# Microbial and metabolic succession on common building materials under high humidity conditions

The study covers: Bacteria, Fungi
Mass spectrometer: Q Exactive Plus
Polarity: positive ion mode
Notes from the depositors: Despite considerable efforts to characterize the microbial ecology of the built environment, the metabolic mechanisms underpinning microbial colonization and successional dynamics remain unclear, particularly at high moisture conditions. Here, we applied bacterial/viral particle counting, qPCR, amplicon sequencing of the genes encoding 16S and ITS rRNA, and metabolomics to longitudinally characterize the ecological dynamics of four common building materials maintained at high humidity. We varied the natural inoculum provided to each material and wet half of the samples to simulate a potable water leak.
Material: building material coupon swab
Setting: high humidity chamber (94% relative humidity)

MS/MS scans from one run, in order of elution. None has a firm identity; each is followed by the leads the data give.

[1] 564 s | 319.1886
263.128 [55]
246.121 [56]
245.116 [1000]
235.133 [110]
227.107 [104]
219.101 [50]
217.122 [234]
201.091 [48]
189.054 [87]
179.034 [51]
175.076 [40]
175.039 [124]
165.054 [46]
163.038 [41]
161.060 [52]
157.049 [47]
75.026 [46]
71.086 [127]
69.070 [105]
Ion C19H27O4+, likely [M+H]+ of C19H26O4; structure open. (p = 0.76).
Annotated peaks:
- 69.070 C5H9+
- 71.086 C5H11+
- 157.049 C7H9O4+
- 161.060 C10H9O2+
- 163.038 C9H7O3+
- 165.054 C9H9O3+
- 175.039 C10H7O3+
- 175.076 C11H11O2+
- 179.034 C9H7O4+
- 189.054 C11H9O3+
- 201.091 C13H13O2+
- 217.122 C14H17O2+
- 219.101 C13H15O3+
- 235.133 C14H19O3+
- 245.116 C15H17O3+
- 263.128 C15H19O4+

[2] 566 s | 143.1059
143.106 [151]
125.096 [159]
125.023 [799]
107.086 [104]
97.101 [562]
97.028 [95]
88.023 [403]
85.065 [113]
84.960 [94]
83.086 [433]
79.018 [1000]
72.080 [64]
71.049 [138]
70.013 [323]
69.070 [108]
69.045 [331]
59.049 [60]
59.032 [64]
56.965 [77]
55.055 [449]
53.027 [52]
Ion C8H15O2+, likely [M+H]+ of C8H14O2; structure open.

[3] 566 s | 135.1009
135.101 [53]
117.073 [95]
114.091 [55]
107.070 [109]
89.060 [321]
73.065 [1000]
Likely 2-(2-Ethoxyethoxy)ethanol, CCOCCOCCO (C6H14O3, [M+H]+). (p = 0.79).
Structure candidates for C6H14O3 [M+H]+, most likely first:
- 0.79 2-(2-Ethoxyethoxy)ethanol, CCOCCOCCO
- 0.21 none of these
Annotated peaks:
- 73.065 C4H9O+ (piece *CCOCC)
- 89.060 C4H9O2+
- 107.070 C4H11O3+
- 135.101 C6H15O3+ precursor

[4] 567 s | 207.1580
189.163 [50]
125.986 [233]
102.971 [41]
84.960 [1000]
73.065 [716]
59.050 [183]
Ion C10H23O4+, likely [M+H]+ of C10H22O4; structure open. Some main peaks are unassigned, so the spectrum may be mixed.

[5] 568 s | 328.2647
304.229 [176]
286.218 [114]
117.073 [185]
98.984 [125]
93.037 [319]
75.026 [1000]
Mass differences fit C3H6 to 286.218. Ranked ion formulas (unconfirmed): C19H38NOS+ (54% of fragment height). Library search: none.

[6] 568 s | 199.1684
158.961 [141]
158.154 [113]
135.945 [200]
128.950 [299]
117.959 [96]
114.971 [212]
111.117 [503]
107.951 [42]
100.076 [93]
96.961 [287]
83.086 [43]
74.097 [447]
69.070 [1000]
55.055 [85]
Ion formula C12H23O2+; adduct and structure open. A better scan would help confirm this. Some main peaks are unassigned, so the spectrum may be mixed.

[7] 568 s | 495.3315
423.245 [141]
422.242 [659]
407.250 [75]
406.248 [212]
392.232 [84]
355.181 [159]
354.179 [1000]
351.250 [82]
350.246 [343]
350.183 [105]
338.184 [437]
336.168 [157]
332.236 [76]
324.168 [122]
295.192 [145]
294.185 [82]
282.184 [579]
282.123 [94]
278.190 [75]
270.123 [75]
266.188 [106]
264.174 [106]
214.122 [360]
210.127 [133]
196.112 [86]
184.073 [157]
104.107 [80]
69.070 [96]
Ion formula C29H43N4O3+; adduct and structure open. (p = 0.98).
Annotated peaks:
- 69.070 C5H9+
- 104.107 C5H14NO+
- 196.112 C14H14N+
- 210.127 C15H16N+
- 214.122 C14H16NO+
- 264.174 C19H22N+
- 266.188 C16H26O3+•
- 270.123 C15H16N3O2+
- 278.190 C20H24N+
- 282.123 C16H16N3O2+
- 294.185 C20H24NO+
- 295.192 C18H23N4+
- 332.236 C24H30N+
- 350.246 C22H30N4+•
- 392.232 C24H30N3O2+
- 406.248 C25H32N3O2+
- 422.242 C25H32N3O3+

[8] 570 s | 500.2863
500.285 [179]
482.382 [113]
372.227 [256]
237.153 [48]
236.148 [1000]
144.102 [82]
Ion formula C29H39N3NaO3+; adduct and structure open. This ion alone may not settle the call.
